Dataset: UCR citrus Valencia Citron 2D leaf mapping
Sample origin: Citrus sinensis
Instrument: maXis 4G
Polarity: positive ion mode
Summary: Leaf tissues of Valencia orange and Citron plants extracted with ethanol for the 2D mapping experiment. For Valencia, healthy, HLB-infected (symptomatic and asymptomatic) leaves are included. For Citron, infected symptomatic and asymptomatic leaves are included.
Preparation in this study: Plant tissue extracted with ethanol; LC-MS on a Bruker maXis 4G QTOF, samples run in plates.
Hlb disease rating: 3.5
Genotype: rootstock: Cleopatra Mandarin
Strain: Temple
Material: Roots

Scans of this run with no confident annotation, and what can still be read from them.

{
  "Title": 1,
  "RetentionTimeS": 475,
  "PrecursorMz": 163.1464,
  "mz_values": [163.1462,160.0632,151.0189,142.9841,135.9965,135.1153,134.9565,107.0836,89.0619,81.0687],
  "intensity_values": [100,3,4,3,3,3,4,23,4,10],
  "assignment": ["C12H19+ (precursor)","","","","","C10H15+ (C2H4 lost)","","C8H11+ (C4H8 lost)","","C6H9+ (C6H10 lost)"]
}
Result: The ion is C12H19+. This scan alone may not settle the call.

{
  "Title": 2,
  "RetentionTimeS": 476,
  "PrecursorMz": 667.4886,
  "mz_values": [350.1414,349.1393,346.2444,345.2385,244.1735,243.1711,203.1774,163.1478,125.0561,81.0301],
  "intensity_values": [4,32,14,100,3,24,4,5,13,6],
  "assignment": ["","","","","","","","C12H19+","C5H10NaO2+","C3H6NaO+"]
}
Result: Ion formula probably C40H68NaO6+.

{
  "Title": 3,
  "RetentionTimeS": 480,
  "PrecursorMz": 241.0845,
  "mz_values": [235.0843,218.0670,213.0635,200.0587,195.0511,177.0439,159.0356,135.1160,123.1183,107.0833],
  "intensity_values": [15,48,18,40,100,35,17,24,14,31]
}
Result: Ion formula probably C15H13O3+. This scan alone may not settle the call. Much of the strong signal is not assigned to this ion.

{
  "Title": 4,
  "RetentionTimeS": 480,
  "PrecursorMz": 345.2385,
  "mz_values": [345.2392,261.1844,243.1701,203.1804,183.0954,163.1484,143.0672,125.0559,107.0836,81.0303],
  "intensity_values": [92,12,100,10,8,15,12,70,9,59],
  "assignment": ["C20H34NaO3+ (precursor)","C17H25O2+ (C3H9NaO lost)","C15H24NaO+","","","C12H19+","C5H12NaO3+","C5H10NaO2+","","C3H6NaO+"]
}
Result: C20H34NaO3+; most likely C20H34O3 as [M+Na]+. No structure assigned.
Structure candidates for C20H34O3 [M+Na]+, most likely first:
11% CC(C)CC(=O)OC1CC2(C)OC(C)(C)C1CC1C(C)CCC12
5% CC1=CCC2(C)CCC(O)(C(C)C)C2C(OC(=O)CC(C)C)C1
4% CCC(C)C(=O)OC(C)(C)C12CC3CC(C1)C(C(C)(C)O)(C3)C2
80% not listed

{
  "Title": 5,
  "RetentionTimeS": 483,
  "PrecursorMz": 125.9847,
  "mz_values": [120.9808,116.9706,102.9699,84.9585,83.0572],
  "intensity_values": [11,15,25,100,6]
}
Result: Likely calcium adduct ion: CaC3H4NO2+.

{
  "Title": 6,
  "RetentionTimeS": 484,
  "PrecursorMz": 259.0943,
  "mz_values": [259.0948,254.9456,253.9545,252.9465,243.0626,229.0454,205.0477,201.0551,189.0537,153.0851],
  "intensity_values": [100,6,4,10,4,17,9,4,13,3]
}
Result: The ion is C15H15O4+. This scan alone may not settle the call.

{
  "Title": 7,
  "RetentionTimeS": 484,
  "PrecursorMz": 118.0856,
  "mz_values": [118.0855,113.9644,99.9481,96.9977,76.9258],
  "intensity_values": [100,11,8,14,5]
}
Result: Ion formula probably C5H12NO2+.

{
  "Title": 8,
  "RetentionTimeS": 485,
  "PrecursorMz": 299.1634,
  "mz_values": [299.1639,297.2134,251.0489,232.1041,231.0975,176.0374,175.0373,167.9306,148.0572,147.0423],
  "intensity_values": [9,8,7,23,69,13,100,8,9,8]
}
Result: The ion is C19H23O3+. This scan alone may not settle the call. Much of the strong signal is not assigned to this ion.

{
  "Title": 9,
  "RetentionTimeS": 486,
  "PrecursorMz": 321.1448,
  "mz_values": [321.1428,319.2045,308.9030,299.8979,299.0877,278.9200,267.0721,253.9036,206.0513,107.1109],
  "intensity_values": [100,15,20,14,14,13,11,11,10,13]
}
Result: The ion is C19H22NaO3+. Another ion of the same compound would help confirm this.

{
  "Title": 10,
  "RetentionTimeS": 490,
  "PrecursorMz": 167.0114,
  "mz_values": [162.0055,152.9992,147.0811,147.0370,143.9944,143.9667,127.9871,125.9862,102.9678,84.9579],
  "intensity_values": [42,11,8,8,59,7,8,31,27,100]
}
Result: Likely inorganic or metal-containing ion.

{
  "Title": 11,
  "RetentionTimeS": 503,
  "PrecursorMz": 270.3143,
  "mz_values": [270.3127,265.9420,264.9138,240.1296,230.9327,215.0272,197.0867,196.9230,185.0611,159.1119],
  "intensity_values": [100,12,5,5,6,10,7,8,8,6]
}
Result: The ion is C18H40N+. This scan alone may not settle the call.

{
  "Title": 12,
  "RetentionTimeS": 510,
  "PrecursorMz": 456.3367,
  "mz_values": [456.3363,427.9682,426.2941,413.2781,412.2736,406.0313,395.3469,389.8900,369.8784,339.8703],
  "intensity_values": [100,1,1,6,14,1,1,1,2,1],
  "assignment": ["C31H42N3+ (precursor)","","","","C28H34N3+ (C3H8 lost)","","","","",""]
}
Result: C31H42N3+; most likely C31H42N3 as [M]+. No structure assigned.
Structure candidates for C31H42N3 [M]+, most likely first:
47% ethyl violet, CCN(CC)c1ccc(C(=C2C=CC(=[N+](CC)CC)C=C2)c2ccc(N(CC)CC)cc2)cc1
53% not listed

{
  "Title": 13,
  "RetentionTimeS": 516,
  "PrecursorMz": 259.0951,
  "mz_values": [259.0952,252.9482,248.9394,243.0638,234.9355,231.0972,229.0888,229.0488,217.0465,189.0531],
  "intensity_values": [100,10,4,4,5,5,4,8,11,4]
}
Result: Ion formula probably C15H15O4+.

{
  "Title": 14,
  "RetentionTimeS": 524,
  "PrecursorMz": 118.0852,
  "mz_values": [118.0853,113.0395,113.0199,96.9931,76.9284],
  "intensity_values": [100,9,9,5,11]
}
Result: Ion formula probably C5H12NO2+. This scan alone may not settle the call.

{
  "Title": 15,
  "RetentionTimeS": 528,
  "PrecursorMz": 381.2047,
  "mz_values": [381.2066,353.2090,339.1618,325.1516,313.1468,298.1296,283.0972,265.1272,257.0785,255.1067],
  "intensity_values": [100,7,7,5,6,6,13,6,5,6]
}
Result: Ion formula probably C24H29O4+. This scan alone may not settle the call.

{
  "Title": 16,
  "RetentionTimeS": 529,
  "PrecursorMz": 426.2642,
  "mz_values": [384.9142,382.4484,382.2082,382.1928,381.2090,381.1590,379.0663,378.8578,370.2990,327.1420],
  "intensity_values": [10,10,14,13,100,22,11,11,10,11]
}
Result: Ion formula probably C26H36NO4+. This scan alone may not settle the call.

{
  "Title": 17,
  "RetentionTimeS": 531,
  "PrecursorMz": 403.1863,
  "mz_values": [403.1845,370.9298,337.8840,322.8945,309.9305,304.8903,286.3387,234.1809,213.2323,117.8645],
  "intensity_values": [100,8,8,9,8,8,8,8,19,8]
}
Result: Ion formula probably C24H28NaO4+. Another ion of the same compound would help confirm this.

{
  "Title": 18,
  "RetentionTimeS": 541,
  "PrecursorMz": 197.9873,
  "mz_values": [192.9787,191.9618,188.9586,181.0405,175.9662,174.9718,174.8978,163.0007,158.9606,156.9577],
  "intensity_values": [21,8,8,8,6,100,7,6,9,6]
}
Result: Likely inorganic or metal-containing ion.

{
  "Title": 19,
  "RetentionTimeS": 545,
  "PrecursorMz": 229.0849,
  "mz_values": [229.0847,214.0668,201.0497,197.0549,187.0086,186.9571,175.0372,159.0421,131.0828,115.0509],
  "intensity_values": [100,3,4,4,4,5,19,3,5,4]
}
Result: The ion is C14H13O3+. This scan alone may not settle the call.

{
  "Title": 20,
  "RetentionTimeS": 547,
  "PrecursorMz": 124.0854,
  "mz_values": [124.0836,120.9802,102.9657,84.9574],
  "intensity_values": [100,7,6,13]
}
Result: Likely inorganic or metal-containing ion. This scan alone may not settle the call.

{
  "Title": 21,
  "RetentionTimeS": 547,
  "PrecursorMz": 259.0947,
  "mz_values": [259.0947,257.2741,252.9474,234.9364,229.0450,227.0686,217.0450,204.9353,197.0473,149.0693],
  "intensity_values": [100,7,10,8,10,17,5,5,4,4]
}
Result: The ion is C15H15O4+. This scan alone may not settle the call.

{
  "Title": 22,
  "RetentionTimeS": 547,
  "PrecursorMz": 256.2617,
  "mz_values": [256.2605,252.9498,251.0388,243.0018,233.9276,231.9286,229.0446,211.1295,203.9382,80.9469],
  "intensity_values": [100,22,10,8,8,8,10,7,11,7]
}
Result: Ion formula probably C16H34NO+. This scan alone may not settle the call.

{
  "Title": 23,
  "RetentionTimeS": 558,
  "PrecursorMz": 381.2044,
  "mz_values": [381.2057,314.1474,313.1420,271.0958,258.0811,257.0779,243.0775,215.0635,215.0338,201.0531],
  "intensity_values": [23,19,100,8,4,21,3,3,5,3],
  "assignment": ["C24H29O4+ (precursor)","","C19H21O4+ (C5H8 lost)","C16H15O4+","","C15H13O4+","","","C12H7O4+",""]
}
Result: C24H29O4+; most likely C24H28O4 as [M+H]+. No structure assigned. Class: Coumarins and derivatives.
Structure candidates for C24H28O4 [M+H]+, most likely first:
48% Ponfolin, C=CC(C)(C)Oc1c2c(c(C(C)(C)C=C)c3oc(=O)ccc13)OC(C)(C)C=C2
6% Clausarin, C=CC(C)(C)c1cc2c(O)c3c(c(C(C)(C)C=C)c2oc1=O)OC(C)(C)C=C3
46% not listed

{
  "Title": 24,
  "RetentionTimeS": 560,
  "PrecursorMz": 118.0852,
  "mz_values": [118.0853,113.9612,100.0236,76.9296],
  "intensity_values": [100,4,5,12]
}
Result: The ion is C5H12NO2+. This scan alone may not settle the call.

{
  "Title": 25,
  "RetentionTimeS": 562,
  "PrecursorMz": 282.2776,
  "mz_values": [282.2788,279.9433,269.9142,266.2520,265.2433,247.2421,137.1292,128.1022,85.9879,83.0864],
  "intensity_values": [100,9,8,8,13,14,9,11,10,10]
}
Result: The ion is C18H36NO+. This scan alone may not settle the call.

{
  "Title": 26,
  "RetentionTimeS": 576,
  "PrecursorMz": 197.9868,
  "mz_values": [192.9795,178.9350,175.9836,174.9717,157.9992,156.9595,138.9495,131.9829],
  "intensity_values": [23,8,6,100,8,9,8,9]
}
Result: Likely inorganic or metal-containing ion. This scan alone may not settle the call.

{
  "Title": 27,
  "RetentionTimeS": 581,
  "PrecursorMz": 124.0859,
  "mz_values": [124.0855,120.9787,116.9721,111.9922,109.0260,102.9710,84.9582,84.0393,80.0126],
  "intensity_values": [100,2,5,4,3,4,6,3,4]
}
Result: Ion formula probably C6H10N3+. This scan alone may not settle the call.

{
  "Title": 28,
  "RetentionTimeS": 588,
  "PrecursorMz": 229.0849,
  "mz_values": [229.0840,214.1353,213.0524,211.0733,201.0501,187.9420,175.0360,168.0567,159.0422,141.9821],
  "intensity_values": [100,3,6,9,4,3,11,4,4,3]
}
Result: Ion formula probably C14H13O3+.

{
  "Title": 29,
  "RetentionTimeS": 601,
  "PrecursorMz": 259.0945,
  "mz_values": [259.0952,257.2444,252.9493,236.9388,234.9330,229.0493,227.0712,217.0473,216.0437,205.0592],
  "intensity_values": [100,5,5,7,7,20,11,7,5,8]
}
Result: The ion is C15H15O4+. This scan alone may not settle the call.

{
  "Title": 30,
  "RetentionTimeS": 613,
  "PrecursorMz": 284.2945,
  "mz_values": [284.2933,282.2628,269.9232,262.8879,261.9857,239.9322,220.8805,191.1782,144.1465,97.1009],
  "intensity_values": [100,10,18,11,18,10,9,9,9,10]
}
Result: Ion formula probably C18H38NO+.

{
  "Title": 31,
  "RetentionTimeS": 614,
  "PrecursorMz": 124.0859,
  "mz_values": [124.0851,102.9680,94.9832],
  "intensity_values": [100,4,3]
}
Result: Ion formula probably C6H10N3+. This scan alone may not settle the call.

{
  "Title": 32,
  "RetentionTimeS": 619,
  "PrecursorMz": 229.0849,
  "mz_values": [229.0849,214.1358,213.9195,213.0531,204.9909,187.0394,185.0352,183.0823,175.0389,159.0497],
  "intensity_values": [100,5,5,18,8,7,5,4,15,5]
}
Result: The ion is C14H13O3+. This scan alone may not settle the call.

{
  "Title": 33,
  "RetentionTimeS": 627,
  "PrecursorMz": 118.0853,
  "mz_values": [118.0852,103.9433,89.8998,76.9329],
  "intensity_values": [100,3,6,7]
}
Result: Ion formula probably C5H12NO2+. This scan alone may not settle the call.

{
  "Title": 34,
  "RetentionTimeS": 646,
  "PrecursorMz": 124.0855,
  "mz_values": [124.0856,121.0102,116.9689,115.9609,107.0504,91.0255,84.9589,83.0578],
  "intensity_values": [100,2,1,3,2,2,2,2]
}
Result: Likely inorganic or metal-containing ion. This scan alone may not settle the call.
